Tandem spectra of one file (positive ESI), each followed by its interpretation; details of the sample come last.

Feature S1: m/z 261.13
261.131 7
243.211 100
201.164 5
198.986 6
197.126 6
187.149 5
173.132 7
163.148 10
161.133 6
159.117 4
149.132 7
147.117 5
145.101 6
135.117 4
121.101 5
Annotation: Not annotated. Retention time: 65 s. CE 20.

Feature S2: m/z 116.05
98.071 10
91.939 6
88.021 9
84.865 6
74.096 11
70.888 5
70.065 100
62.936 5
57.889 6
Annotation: Unknown. Retention time: 111 s. CE 20.

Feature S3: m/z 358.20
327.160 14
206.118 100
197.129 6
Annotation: Unknown. Retention time: 42 s. CE 25.

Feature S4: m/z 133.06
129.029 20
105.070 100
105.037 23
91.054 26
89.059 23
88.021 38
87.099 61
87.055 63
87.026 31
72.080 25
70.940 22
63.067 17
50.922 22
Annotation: Unknown. Retention time: 84 s. CE 20.

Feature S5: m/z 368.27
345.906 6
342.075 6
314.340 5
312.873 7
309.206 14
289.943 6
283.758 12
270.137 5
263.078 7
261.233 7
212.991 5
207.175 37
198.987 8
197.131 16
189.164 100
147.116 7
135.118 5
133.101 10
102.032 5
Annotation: No annotation. Retention time: 43 s. CE 25.

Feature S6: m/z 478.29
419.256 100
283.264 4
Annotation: Unassigned. Retention time: 74 s. CE 25.

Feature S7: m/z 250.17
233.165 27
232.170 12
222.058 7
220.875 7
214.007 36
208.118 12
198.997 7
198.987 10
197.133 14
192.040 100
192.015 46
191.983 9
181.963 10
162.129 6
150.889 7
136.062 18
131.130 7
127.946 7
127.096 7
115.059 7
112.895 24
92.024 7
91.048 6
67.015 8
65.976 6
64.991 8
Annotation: Unassigned. Retention time: 35 s. CE 25.

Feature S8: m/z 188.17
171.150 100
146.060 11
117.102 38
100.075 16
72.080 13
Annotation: No annotation. Retention time: 56 s. CE 20.

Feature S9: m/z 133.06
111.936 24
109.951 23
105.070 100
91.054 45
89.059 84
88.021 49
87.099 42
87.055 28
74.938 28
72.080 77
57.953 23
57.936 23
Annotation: Unknown. Retention time: 114 s. CE 20.

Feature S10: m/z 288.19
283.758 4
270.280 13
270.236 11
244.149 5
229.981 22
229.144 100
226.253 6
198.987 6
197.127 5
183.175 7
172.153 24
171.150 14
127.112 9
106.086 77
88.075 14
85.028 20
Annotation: No confident match or formula. Retention time: 39 s. CE 25.

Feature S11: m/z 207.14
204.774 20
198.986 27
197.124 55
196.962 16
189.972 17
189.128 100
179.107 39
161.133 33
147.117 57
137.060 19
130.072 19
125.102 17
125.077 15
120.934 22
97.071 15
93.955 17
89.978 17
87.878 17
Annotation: Unknown. Retention time: 117 s. CE 20.

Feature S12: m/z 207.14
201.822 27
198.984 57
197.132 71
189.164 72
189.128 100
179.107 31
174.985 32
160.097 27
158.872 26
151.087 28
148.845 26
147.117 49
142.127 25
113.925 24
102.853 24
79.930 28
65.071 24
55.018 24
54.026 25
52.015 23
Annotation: Unassigned. Retention time: 58 s. CE 20.

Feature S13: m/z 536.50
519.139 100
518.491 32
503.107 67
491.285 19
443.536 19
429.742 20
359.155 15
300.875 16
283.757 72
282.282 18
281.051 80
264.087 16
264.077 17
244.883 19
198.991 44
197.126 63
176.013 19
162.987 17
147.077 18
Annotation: No annotation. Retention time: 416 s. CE 30.

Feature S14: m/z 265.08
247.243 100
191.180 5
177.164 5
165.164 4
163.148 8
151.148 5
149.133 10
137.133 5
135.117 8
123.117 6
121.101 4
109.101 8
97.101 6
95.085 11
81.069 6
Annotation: No confident match or formula. Retention time: 95 s. CE 20.

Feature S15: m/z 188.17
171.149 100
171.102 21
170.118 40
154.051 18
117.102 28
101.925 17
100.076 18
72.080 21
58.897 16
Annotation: No confident match or formula. Retention time: 115 s. CE 20.

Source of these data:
Acquired on: Thermo LTQ XL
This injection: method: reversed phase C18 UPLC, LTQ XL; run type: pooled QC; chromatography: Reversed phase; ACQUITY UPLC BEH C18 (50 x 2.1mm,1.7um); material: Lung
Dataset: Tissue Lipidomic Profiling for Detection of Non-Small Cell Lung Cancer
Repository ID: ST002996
